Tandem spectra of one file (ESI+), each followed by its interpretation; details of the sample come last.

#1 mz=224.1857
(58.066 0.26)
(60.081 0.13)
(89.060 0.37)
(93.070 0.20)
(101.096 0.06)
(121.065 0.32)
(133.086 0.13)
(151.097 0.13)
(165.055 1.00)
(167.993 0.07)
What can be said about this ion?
Ion formula C10H26NO4+; adduct and structure open. RT 6.9 min.

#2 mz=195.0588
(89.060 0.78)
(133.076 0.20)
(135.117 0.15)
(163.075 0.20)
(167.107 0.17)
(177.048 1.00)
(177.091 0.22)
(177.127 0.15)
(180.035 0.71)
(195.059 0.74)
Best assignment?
Precursor loses H2O to 177.048. Small ions: 133.076 C8H9N2+. Formula: undetermined. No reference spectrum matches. RT 6.9 min.

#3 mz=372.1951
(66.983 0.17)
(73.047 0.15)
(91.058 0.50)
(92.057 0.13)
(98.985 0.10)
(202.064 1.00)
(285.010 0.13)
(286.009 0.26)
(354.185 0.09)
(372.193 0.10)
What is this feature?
Formula candidates: C17H30N3O4S+ 0.76. Top candidate: [M+H]+ of C17H29N3O4S. Assuming C17H30N3O4S+: peaks explained: 354.185 C17H28N3O3S+, 202.064 C7H12N3O2S+, 91.058 C4H11S+. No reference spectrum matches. RT 6.9 min.

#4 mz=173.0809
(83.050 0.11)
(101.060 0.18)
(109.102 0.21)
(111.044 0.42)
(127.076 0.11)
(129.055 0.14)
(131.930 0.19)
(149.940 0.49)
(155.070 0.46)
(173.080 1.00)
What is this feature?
Ion formula C8H13O4+; adduct and structure open. (p = 0.96). RT 6.9 min.
Peak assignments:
83.050 C5H7O+ (C3H6O3 lost)
101.060 C5H9O2+ (C3H4O2 lost)
111.044 C6H7O2+ (C2H6O2 lost)
127.076 C7H11O2+ (CH2O2 lost)
129.055 C6H9O3+ (C2H4O lost)
155.070 C8H11O3+ (H2O lost)
173.080 precursor

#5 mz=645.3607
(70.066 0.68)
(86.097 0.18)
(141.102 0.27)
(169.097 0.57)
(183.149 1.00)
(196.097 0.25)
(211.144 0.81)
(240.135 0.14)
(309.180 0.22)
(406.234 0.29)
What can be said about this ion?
Best ion formula, uncertain: C32H49N6O8+. (p = 0.64). RT 6.9 min.
Peak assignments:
70.066 C4H8N+
86.097 C5H12N+
141.102 C7H13N2O+
169.097 C8H13N2O2+
183.149 C10H19N2O+
196.097 C10H14NO3+
211.144 C11H19N2O2+
240.135 C11H18N3O3+
309.180 C14H23N5O3+•

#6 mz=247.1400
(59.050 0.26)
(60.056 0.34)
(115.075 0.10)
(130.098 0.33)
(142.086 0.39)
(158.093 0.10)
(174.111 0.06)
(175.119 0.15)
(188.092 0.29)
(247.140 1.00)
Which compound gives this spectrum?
[M+H]+ of C9H18N4O4; a weak lead is Octopine, CC(NC(CCCNC(=N)N)C(=O)O)C(=O)O or something close to it. Class: Carboxylic acids and derivatives. (p = 0.52). RT 7.0 min.
Peak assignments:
59.050 C3H7O+
115.075 C6H11O2+
130.098 C5H12N3O+
142.086 C7H12NO2+
158.093 C6H12N3O2+ (C3H7NO2 lost)
175.119 C6H15N4O2+ (C3H4O2 lost)
188.092 C8H14NO4+ (CH5N3 lost)
247.140 precursor
Ranked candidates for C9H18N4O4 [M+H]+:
28% Octopine, CC(NC(CCCNC(=N)N)C(=O)O)C(=O)O
72% none of these

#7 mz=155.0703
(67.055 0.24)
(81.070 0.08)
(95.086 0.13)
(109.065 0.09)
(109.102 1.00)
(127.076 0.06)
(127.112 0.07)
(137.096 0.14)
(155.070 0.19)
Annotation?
Ion C8H11O3+, likely [M+H]+ of C8H10O3; structure open. Much of the strong signal is not assigned to this ion. RT 7.0 min.

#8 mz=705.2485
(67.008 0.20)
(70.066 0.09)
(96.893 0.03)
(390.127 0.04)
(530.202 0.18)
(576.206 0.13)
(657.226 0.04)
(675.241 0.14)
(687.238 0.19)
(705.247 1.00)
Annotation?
Precursor loses CH2O to 675.241. Small ions: 70.066 C4H8N+. Possible markers: 70.066 (proline immonium). Formula: undetermined. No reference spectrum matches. RT 6.9 min.

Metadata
Organism listed for the study: Bathymodiolus antarcticus|1684310
Acquired on: Q Exactive
Study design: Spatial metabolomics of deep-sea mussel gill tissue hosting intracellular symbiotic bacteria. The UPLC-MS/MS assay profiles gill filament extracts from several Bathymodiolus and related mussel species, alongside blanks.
Preparation in this study: Gill filament tissue extracts analysed by UPLC-MS/MS on a Q Exactive.
Material: gill filament
Study: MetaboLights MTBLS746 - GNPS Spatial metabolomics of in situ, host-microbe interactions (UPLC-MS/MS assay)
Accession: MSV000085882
